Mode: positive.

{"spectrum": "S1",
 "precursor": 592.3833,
 "ions": [[118.0676, 35, "C5H12NS+"], [142.0857, 4, "C7H12NO2+"], [196.1329, 11, "C11H18NO2+"], [217.1369, 40, "C10H21N2OS+"], [218.1401, 4], [245.1318, 29], [246.1350, 4], [358.2154, 100], [359.2185, 17], [360.2143, 4], [471.2990, 28], [472.3024, 7]]}
Tentatively CSCCC(C(=O)N(C)C(C(=O)N(C)C(C(=O)NCCc1ccccc1)C(C)C)C(C)C)N(C)C(=O)C(N)C(C)C or a related isomer (C31H53N5O4S, [M+H]+). Estimated probability 0.50. Retention time: 446 s.
Possible structures for C31H53N5O4S [M+H]+ (probability): CSCCC(C(=O)N(C)C(C(=O)N(C)C(C(=O)NCCc1ccccc1)C(C)C)C(C)C)N(C)C(=O)C(N)C(C)C: 0.10; something else: 0.90

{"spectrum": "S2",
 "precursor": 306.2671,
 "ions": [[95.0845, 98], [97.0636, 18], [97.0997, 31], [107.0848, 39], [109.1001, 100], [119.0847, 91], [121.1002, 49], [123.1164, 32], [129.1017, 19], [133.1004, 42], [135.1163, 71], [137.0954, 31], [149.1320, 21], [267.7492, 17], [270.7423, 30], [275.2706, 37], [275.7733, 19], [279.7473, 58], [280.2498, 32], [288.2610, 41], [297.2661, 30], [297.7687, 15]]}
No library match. No formula scored well. Fragments with one fitting formula: 97.0997 C7H13+. Retention time: 445 s.

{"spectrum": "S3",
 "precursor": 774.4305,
 "ions": [[130.0643, 28, "C9H8N+"], [144.0649, 9, "C6H10NO3+"], [159.0915, 38, "C10H11N2+"], [187.0864, 5, "C11H11N2O+"], [245.1858, 6], [253.0970, 8], [260.1389, 5], [270.1234, 16], [284.1244, 7], [296.1238, 22], [312.1341, 21], [330.1446, 10], [387.1661, 5], [413.1814, 100], [414.1847, 24], [431.1920, 32], [432.1953, 7], [512.2495, 68], [513.2526, 20], [530.2599, 22], [531.2636, 6], [643.3437, 6]]}
Likely formula C38H59N7O10 ([M+H]+, ion C38H60N7O10+). Estimated probability 0.80. Retention time: 447 s.

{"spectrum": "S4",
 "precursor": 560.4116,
 "ions": [[114.0904, 3], [142.0857, 4, "C7H12NO2+"], [185.1646, 18, "C10H21N2O+"], [196.1330, 10, "C11H18NO2+"], [213.1596, 28, "C11H21N2O2+"], [214.1628, 3], [326.2437, 100], [327.2466, 18], [439.3273, 25], [440.3303, 6]]}
Tentatively CNC(C(=O)NC(C(=O)N(C)C(C(=O)N(C)C(C(=O)NCCc1ccccc1)C(C)C)C(C)C)C(C)C)C(C)C or a related isomer (C31H53N5O4, [M+H]+). Class: Carboxylic acids and derivatives. Estimated probability 0.55. Retention time: 435 s.
Possible structures for C31H53N5O4 [M+H]+ (probability): CNC(C(=O)NC(C(=O)N(C)C(C(=O)N(C)C(C(=O)NCCc1ccccc1)C(C)C)C(C)C)C(C)C)C(C)C: 0.55; CC(C)C(N)C(=O)N(C)C(C(=O)N(C)C(C(=O)N(C)C(C(=O)NCCc1ccccc1)C(C)C)C(C)C)C(C)C (in silico): 0.04; something else: 0.41

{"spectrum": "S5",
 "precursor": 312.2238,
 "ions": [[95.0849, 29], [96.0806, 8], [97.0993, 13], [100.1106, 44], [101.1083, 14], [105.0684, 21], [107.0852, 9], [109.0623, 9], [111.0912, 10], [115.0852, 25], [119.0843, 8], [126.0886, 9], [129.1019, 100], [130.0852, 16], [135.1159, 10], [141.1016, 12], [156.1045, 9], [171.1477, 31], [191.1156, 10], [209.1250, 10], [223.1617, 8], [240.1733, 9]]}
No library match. No formula scored well. Fragments with one fitting formula: 115.0852 C5H11N2O+, 101.1083 C5H13N2+, 100.1106 C6H14N+, 97.0993 C7H13+. Retention time: 426 s.

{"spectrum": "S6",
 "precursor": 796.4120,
 "ions": [[102.0670, 48], [117.0899, 20, "C6H13O2+"], [124.0805, 62], [131.0705, 17, "C6H11O3+"], [133.0853, 100], [144.0766, 62], [146.0926, 22], [155.0981, 17], [166.0896, 29], [168.1066, 15], [177.1121, 65], [188.1032, 30], [196.1334, 16, "C11H18NO2+"], [213.1586, 13], [221.1399, 17], [265.1461, 13], [265.1650, 13], [326.2436, 72], [439.3269, 45], [552.4111, 21], [683.3348, 15], [796.4174, 66, "C38H59N7NaO10+ (precursor)"]]}
Best ion formula, uncertain: C38H59N7NaO10+. This ion alone may not settle the call. Estimated probability 0.67. Retention time: 455 s.

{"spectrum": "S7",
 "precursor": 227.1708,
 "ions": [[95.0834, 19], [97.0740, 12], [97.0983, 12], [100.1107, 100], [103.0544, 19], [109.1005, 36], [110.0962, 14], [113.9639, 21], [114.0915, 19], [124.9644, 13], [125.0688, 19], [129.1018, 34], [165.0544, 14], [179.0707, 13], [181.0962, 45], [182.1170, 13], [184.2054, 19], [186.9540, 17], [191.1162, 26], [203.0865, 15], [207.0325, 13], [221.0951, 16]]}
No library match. No formula scored well. Fragments with one fitting formula: 100.1107 C6H14N+. Retention time: 460 s.

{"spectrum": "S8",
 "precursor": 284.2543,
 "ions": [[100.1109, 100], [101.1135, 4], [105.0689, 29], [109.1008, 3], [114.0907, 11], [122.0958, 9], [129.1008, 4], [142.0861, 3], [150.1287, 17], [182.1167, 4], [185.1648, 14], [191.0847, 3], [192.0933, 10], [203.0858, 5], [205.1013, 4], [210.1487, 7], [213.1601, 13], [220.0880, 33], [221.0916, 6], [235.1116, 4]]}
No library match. No formula scored well. Fragments with one fitting formula: 100.1109 C6H14N+. Retention time: 458 s.

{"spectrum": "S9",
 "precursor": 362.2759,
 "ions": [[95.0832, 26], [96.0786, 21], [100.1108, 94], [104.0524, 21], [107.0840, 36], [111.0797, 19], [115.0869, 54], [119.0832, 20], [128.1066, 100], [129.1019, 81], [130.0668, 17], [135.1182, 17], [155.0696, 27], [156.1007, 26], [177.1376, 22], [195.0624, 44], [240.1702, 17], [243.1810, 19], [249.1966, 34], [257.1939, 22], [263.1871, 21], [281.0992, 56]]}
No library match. No formula scored well. Fragments with one fitting formula: 115.0869 C5H11N2O+, 100.1108 C6H14N+. Retention time: 460 s.

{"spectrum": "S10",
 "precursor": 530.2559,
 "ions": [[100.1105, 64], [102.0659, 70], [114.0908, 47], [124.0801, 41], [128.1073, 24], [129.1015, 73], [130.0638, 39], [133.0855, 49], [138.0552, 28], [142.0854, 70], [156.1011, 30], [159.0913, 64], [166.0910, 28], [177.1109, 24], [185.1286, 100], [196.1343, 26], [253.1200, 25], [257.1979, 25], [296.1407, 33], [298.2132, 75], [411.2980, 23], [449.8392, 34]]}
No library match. No formula scored well. Fragments with one fitting formula: 100.1105 C6H14N+. Retention time: 427 s.

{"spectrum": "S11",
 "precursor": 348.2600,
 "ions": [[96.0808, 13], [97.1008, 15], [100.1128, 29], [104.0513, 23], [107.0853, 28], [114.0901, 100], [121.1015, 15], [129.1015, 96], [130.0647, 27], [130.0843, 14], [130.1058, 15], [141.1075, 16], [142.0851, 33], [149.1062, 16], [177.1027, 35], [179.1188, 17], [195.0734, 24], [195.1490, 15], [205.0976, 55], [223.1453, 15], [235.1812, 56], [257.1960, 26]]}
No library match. No formula scored well. Precursor loses C3H9NO2 to 257.1960. Fragments with one fitting formula: 121.1015 C9H13+, 100.1128 C6H14N+, 97.1008 C7H13+, 96.0808 C6H10N+. Retention time: 436 s.

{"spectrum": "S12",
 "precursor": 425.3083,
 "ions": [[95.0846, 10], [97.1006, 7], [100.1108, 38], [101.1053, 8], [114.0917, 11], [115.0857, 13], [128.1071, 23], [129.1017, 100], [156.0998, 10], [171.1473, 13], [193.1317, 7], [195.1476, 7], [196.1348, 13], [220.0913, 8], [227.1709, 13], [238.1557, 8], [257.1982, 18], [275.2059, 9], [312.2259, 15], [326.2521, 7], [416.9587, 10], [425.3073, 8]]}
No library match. No formula scored well. Fragments with one fitting formula: 115.0857 C5H11N2O+, 101.1053 C5H13N2+, 100.1108 C6H14N+, 97.1006 C7H13+. Retention time: 431 s.

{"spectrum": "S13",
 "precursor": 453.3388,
 "ions": [[100.1109, 100, "C6H14N+"], [101.1139, 6], [114.0899, 8, "C6H12NO+"], [128.1057, 5, "C7H14NO+"], [129.1013, 10, "C6H13N2O+"], [133.0847, 4], [142.0860, 4], [166.0860, 3], [185.1644, 22, "C10H21N2O+"], [196.1329, 12, "C11H18NO2+"], [199.1798, 5, "C11H23N2O+"], [210.1487, 81, "C12H20NO2+"], [211.1522, 12], [213.1596, 30, "C11H21N2O2+"], [214.1621, 6], [227.1749, 7, "C12H23N2O2+"], [241.1938, 5, "C18H25+"], [326.2436, 30], [327.2459, 8], [340.2597, 41], [341.2632, 8], [453.3436, 35, "C24H45N4O4+ (precursor)"]]}
Best ion formula, uncertain: C24H45N4O4+. Estimated probability 0.55. Retention time: 457 s.

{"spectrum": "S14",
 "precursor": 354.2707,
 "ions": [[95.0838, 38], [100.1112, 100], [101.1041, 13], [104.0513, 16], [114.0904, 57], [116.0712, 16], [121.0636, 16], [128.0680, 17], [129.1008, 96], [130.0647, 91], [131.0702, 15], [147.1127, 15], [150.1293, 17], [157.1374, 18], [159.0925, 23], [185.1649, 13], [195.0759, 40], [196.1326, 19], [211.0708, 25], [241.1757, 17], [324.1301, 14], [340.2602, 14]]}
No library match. No formula scored well. Fragments with one fitting formula: 116.0712 C5H10NO2+, 100.1112 C6H14N+. Retention time: 425 s.

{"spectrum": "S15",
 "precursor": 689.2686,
 "ions": [[116.0701, 23, "C5H10NO2+"], [130.0644, 18, "C9H8N+"], [138.0544, 23, "C7H8NO2+"], [155.0803, 11, "C7H11N2O2+"], [159.0918, 100, "C10H11N2+"], [170.0597, 12], [253.1180, 40], [257.1280, 14], [285.1234, 39], [296.1399, 36], [302.1494, 44], [324.1343, 81], [325.1389, 14], [373.1665, 12], [388.1329, 17], [439.1978, 19], [482.2182, 12], [510.2129, 24], [597.2812, 16], [625.2760, 27], [661.2794, 12, "C34H41N6O6S+ (loss of CO)"], [689.2734, 29, "C35H41N6O7S+ (precursor)"]]}
Best ion formula, uncertain: C35H41N6O7S+. Estimated probability 0.59. Retention time: 430 s.

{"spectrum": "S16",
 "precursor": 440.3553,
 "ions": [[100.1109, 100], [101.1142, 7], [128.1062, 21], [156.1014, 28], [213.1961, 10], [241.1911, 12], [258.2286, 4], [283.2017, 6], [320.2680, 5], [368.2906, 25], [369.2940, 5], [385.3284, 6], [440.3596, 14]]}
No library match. No formula scored well. Fragments with one fitting formula: 100.1109 C6H14N+. Retention time: 429 s.

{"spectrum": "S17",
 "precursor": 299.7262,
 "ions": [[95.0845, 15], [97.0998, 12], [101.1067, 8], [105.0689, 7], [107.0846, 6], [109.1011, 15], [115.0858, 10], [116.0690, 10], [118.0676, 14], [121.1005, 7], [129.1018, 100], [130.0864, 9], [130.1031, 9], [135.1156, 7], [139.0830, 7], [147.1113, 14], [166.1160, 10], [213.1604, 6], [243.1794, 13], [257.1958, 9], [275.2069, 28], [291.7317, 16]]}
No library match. No formula scored well. Fragments with one fitting formula: 97.0998 C7H13+. Retention time: 448 s.

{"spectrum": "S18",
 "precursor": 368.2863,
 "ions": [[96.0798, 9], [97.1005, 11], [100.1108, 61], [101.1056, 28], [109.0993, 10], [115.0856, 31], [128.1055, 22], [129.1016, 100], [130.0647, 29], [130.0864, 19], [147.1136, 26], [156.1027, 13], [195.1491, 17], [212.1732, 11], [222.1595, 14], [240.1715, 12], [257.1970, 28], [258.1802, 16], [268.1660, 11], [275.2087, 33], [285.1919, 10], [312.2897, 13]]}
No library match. Ranked ion formulas (unconfirmed): C20H38N3O3+, score 0.19. Fragments with one fitting formula: 156.1027 C8H14NO2+, 115.0856 C5H11N2O+, 101.1056 C5H13N2+, 100.1108 C6H14N+, 97.1005 C7H13+. Retention time: 429 s.

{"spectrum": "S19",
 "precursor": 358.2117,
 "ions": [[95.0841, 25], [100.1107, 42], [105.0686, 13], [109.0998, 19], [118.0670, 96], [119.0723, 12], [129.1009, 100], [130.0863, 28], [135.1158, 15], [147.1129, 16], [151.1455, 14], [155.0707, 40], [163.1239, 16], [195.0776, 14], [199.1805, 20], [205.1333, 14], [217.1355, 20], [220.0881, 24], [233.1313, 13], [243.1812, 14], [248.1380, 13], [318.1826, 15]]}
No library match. No formula scored well. Fragments with one fitting formula: 100.1107 C6H14N+. Retention time: 447 s.

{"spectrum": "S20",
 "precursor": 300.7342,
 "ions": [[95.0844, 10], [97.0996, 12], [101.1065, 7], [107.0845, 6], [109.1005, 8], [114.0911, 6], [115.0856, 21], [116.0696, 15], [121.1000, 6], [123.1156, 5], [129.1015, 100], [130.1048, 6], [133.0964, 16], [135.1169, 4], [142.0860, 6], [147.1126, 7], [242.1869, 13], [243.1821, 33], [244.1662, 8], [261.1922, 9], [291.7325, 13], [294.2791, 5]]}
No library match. No formula scored well. Fragments with one fitting formula: 97.0996 C7H13+. Retention time: 462 s.

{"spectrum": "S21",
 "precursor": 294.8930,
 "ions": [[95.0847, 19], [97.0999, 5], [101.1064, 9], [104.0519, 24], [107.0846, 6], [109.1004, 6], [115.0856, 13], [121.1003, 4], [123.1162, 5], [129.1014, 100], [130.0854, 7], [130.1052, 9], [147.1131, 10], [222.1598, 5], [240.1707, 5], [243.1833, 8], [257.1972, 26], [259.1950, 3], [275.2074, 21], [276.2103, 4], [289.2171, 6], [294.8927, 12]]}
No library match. No formula scored well. Retention time: 417 s.

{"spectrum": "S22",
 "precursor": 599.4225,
 "ions": [[100.1096, 7, "C6H14N+"], [102.0670, 21], [114.0903, 6, "C6H12NO+"], [124.0797, 9], [129.1018, 26, "C6H13N2O+"], [130.0695, 8], [133.0847, 30], [146.0917, 12, "C5H12N3O2+"], [155.0948, 9], [177.1100, 6], [185.1644, 7, "C10H21N2O+"], [196.1338, 12, "C11H18NO2+"], [213.1603, 25], [214.1628, 6], [320.1249, 12, "C20H18NO3+"], [326.2449, 100], [327.2512, 12], [340.2553, 9, "C18H34N3O3+"], [366.2422, 6, "C24H32NO2+"], [369.2208, 9, "C16H29N6O4+"], [439.3256, 36], [440.3324, 14]]}
Best ion formula, uncertain: C33H55N6O4+. Estimated probability 0.58. Retention time: 433 s.
Possible structures for C33H54N6O4 [M+H]+ (probability): Rhabdopeptide 8, CNC(C(=O)NC(CC(C)C)C(=O)NC(C(=O)N(C)C(C(=O)NCCc1c[nH]c2ccccc12)C(C)C)C(C)C)C(C)C: 0.20; Rhabdopeptide I, CNC(C(=O)NC(C(=O)N(C)C(C(=O)N(C)C(C(=O)NCCc1c[nH]c2ccccc12)C(C)C)C(C)C)C(C)C)C(C)C: 0.14; something else: 0.66

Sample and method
Organism: Photorhabdus or Xenorhabdus
MS platform: impact
Preparation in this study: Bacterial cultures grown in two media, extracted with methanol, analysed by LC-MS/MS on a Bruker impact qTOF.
Extract: methanol
Material: bacterial culture extract
Method: Bruker impact qTOF LC-MS/MS
Dataset: PhotoXeno Thai screen
Repository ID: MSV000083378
